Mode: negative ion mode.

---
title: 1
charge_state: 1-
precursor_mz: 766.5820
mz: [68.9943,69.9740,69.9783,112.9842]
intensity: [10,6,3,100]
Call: Ion formula probably C42H81NNaO9-. Another ion of the same compound would help confirm this. RT = 19.4 min Collision energy 21.5.

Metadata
Species: Solanum lycopersicum
Mass spectrometer: Thermo Q Exactive Plus Orbitrap
Sample metadata: treatment: control (no waterlogging); method: C30 reversed phase, negative mode; material: roots; extract: isopropanol/chloroform/methanol lipid extraction; strain: Moneymaker
Dataset: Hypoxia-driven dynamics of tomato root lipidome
